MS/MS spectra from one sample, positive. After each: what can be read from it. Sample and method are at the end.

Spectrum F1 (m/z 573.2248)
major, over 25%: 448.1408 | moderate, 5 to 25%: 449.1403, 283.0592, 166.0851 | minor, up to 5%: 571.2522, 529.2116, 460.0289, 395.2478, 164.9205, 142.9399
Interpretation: Unknown. Retention time: 307 s.

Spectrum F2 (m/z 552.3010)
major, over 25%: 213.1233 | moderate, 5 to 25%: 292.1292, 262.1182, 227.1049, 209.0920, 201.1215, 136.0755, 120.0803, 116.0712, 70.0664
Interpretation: By mass alone: 116.0712 C5H10NO2+. Retention time: 200 s.

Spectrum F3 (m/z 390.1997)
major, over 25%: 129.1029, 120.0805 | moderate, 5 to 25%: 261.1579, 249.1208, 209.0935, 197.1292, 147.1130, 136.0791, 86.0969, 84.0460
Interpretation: Losses from the precursor: C5H7NO3 to 261.1579. By mass alone: 147.1130 C6H15N2O2+, 129.1029 C6H13N2O+, 120.0805 C8H10N+, 86.0969 C5H12N+. Retention time: 162 s.

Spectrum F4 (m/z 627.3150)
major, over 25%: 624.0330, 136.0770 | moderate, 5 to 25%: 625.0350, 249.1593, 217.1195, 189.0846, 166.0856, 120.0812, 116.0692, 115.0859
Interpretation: Tentative composition C31H43N6O8+. The call may need more than this one scan. Retention time: 213 s.

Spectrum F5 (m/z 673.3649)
major, over 25%: 485.2517 [C24H33N6O5+], 299.1723, 258.1592 [C13H18N6+•], 171.1123 [C8H15N2O2+], 143.1183 [C7H15N2O+], 101.0710 [C4H9N2O+] | moderate, 5 to 25%: 584.3192 [C29H42N7O6+ (C3H7NO2 lost)], 457.2538, 353.2179, 189.0886 [C8H9N6+]
Interpretation: Ion C32H49N8O8+, likely [M+H]+ of C32H48N8O8; structure open. (p = 0.89). Retention time: 226 s.
Candidates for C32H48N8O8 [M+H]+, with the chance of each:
- CC(C)CC(NC(=O)CN)C(=O)NC(CCC(N)=O)C(=O)NC(Cc1c[nH]c2ccccc12)C(=O)NC(C(=O)NC(C)C(=O)O)C(C)C (in silico) 0.10
- not listed 0.90

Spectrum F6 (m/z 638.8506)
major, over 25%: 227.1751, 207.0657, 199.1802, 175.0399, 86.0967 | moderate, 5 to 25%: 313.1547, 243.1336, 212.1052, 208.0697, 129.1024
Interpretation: By mass alone: 129.1024 C6H13N2O+, 86.0967 C5H12N+. Retention time: 216 s.

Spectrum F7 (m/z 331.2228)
major, over 25%: 331.2244 [C16H31N2O5+ (precursor)], 268.1918 [C15H26NO3+ (CH5NO2 lost)], 130.0870 [C6H12NO2+], 84.0816 [C5H10N+] | moderate, 5 to 25%: 269.1969, 184.1349, 136.0763 [C8H10NO+], 127.0858, 110.0720, 86.0955
Interpretation: Ion C16H31N2O5+, likely [M+H]+ of C16H30N2O5; structure open. This scan alone may not settle the call. (p = 0.91). Retention time: 150 s.
Candidates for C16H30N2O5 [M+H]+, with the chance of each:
- NCCCCC(NC(=O)CCCCCCCCC(=O)O)C(=O)O (in silico) 0.08
- NC(CCCCNC(=O)CCCCCCCCC(=O)O)C(=O)O (in silico) 0.06
- not listed 0.86

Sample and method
Species: Acinonyx jubatus
Instrument: maXis
Method: C18 positive ESI maXis
Health: healthy
Material: feces
Time: DAY 46
Data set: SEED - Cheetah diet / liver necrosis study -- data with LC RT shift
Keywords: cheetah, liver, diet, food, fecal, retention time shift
